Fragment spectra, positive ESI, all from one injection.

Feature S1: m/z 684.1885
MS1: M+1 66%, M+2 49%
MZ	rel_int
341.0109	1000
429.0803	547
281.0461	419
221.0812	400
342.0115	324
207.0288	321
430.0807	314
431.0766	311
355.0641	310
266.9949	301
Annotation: Ranked ion formulas (unconfirmed): C33H34NO15+ (score 0.18, explains 94%). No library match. RT 0.6 min. CE 15.

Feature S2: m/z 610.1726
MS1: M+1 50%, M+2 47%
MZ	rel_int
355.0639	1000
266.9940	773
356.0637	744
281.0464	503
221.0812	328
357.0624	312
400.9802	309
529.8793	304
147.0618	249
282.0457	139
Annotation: Reads as siloxane background ion. RT 0.6 min. CE 15.

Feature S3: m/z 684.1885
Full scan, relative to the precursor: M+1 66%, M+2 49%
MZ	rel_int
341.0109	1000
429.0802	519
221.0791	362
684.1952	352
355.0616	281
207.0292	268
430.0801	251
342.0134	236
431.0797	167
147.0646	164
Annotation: Formula: undetermined. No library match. RT 0.6 min. CE 15.

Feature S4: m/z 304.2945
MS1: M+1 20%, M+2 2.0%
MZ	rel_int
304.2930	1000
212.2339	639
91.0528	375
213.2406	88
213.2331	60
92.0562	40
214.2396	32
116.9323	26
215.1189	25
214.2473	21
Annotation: Ranked ion formulas (unconfirmed): C16H38N3O2+ (score 0.35, explains 59%). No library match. RT 0.7 min. CE 15.

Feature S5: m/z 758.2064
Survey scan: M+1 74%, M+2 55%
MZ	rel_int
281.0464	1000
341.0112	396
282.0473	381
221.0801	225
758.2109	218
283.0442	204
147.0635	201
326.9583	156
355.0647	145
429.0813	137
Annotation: Ranked ion formulas (unconfirmed): C39H36NO15+ (score 0.14, explains 97%). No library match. RT 0.8 min. CE 15.

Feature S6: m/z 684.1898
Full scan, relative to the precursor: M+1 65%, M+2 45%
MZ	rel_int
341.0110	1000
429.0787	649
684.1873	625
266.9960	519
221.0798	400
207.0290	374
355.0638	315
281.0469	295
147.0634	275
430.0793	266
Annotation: Ranked ion formulas (unconfirmed): C33H34NO15+ (score 0.26, explains 94%). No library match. RT 0.8 min. CE 15.

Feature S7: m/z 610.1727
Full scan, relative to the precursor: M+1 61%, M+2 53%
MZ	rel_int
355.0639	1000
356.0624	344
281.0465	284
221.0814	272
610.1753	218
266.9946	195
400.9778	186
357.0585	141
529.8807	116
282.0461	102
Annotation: Reads as siloxane background ion. RT 0.8 min. CE 15.

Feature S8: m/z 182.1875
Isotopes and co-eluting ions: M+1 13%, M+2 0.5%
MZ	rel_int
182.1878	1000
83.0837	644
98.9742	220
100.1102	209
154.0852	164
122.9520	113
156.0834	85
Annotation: By mass alone: 100.1102 C6H14N+, 83.0837 C6H11+. Formula: undetermined. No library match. RT 0.9 min. CE 15.

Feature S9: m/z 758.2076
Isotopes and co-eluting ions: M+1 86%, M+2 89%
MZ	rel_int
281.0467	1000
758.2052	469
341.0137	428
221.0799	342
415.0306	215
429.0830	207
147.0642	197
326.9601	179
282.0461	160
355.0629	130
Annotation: Ranked ion formulas (unconfirmed): C39H36NO15+ (score 0.17, explains 93%). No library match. RT 0.9 min. CE 15.

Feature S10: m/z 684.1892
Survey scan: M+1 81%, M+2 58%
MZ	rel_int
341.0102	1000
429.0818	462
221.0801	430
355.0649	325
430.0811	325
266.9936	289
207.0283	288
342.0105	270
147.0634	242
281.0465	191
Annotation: Formula: undetermined. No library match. RT 1.0 min. CE 15.

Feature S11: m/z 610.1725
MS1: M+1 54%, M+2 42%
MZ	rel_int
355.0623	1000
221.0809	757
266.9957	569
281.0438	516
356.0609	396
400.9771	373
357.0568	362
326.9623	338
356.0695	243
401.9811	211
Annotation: Reads as siloxane background ion. RT 1.0 min. CE 15.

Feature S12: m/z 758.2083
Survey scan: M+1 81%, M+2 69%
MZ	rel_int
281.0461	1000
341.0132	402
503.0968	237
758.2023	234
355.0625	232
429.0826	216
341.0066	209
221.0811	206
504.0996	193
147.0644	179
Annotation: Ranked ion formulas (unconfirmed): C39H36NO15+ (score 0.13, explains 97%). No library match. RT 1.1 min. CE 15.

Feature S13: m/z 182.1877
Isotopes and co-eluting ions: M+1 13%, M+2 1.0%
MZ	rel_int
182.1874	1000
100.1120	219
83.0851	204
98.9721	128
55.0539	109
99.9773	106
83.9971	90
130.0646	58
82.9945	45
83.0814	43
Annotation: Formula: undetermined. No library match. RT 1.1 min. CE 15.

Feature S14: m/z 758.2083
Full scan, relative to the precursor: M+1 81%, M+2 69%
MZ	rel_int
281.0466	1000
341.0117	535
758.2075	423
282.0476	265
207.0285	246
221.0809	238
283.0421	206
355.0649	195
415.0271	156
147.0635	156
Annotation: Ranked ion formulas (unconfirmed): C39H36NO15+ (score 0.14, explains 97%). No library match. RT 1.1 min. CE 15.

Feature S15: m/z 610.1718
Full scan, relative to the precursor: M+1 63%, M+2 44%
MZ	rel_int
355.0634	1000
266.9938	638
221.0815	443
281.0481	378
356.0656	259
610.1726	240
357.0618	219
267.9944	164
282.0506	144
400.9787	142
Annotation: Reads as siloxane background ion. RT 1.2 min. CE 15.

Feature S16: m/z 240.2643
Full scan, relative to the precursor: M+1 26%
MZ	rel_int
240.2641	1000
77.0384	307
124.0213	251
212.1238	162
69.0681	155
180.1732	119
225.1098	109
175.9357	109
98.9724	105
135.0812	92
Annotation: By mass alone: 69.0681 C5H9+. Formula: undetermined. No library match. RT 1.2 min. CE 15.

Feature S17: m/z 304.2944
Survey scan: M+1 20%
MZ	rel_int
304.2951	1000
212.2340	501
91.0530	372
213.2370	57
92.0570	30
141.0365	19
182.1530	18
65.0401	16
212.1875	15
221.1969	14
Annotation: Ranked ion formulas (unconfirmed): C16H38N3O2+ (score 0.33, explains 57%). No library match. RT 1.3 min. CE 15.

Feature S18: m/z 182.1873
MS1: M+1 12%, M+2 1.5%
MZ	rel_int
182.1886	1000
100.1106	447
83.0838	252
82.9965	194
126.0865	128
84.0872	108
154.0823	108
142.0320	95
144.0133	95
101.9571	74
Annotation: By mass alone: 100.1106 C6H14N+, 83.0838 C6H11+. Formula: undetermined. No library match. RT 1.3 min. CE 15.

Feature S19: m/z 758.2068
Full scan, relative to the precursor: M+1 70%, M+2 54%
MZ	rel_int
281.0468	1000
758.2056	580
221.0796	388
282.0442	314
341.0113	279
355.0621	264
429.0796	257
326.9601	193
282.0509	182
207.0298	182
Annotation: Ranked ion formulas (unconfirmed): C39H36NO15+ (score 0.13, explains 96%). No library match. RT 1.3 min. CE 15.

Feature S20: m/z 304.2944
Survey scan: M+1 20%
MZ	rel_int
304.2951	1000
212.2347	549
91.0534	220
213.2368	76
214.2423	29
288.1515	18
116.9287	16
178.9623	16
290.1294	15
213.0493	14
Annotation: Ranked ion formulas (unconfirmed): C16H38N3O2+ (score 0.11, explains 39%). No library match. RT 1.3 min. CE 15.

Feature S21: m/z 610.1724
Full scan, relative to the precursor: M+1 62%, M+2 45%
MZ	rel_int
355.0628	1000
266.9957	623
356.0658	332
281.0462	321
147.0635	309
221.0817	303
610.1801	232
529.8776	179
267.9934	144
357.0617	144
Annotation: Reads as siloxane background ion. RT 1.3 min. CE 15.

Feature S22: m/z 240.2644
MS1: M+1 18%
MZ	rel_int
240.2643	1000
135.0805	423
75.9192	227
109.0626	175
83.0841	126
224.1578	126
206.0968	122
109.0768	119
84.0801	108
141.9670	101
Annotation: By mass alone: 83.0841 C6H11+. Formula: undetermined. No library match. RT 1.4 min. CE 15.

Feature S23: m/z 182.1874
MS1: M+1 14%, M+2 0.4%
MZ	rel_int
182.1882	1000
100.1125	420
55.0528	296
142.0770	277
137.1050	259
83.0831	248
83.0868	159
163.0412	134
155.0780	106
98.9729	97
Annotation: By mass alone: 55.0528 C4H7+. Formula: undetermined. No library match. RT 1.4 min. CE 15.

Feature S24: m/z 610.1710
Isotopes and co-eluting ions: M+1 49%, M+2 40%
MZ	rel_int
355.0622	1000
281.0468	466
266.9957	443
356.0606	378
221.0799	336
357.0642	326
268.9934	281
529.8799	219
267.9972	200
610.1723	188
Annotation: Reads as siloxane background ion. RT 1.5 min. CE 15.

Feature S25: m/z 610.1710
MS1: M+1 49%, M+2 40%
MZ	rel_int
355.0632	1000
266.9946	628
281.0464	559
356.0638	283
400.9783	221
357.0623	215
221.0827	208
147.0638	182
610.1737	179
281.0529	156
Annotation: Reads as siloxane background ion. RT 1.5 min. CE 15.

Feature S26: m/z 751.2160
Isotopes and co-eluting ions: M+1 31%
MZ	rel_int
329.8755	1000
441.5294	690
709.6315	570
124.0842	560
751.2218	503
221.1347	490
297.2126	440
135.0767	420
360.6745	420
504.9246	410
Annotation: Formula: undetermined. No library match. RT 1.5 min. CE 15.

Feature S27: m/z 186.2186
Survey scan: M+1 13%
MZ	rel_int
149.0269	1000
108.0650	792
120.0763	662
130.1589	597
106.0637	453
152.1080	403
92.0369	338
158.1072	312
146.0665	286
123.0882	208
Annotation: Formula: undetermined. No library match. RT 1.5 min. CE 15.

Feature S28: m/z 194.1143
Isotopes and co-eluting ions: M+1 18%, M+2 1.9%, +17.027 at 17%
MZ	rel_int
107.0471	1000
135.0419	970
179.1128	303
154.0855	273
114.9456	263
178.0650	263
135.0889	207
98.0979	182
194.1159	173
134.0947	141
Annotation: Losses from the precursor: C3H9N to 135.0419. Formula: undetermined. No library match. RT 1.6 min. CE 15.

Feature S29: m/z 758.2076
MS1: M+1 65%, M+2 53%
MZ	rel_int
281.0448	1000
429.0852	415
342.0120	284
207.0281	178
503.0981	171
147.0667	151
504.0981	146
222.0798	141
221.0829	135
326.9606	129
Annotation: Ranked ion formulas (unconfirmed): C39H36NO15+ (score 0.17, explains 95%); C32H40NO20+ (score 0.11, explains 95%). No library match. RT 1.6 min. CE 15.

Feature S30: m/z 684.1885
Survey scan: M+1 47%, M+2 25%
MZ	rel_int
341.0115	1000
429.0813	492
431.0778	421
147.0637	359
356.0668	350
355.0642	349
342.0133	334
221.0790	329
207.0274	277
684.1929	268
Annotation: Ranked ion formulas (unconfirmed): C33H34NO15+ (score 0.11, explains 77%). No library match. RT 1.7 min. CE 15.

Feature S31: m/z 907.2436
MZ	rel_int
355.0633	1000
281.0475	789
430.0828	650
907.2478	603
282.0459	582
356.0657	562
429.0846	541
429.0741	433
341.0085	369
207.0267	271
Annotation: Formula: undetermined. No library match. RT 1.9 min. CE 15.

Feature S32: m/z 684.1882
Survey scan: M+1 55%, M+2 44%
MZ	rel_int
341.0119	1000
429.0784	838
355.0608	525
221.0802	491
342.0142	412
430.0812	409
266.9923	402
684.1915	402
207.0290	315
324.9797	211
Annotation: Ranked ion formulas (unconfirmed): C33H34NO15+ (score 0.16, explains 86%). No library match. RT 1.9 min. CE 15.

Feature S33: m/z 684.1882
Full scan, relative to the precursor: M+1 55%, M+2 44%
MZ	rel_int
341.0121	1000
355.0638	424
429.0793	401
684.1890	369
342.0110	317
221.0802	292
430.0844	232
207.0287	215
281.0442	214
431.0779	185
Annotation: Ranked ion formulas (unconfirmed): C33H34NO15+ (score 0.14, explains 92%). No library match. RT 1.9 min. CE 15.

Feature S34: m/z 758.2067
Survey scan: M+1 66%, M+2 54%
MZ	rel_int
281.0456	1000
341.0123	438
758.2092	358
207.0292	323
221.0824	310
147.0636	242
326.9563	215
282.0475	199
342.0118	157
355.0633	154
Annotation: Ranked ion formulas (unconfirmed): C32H40NO20+ (score 0.14, explains 97%). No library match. RT 2.0 min. CE 15.

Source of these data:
Mass spectrometer: Waters SYNAPT G2-S
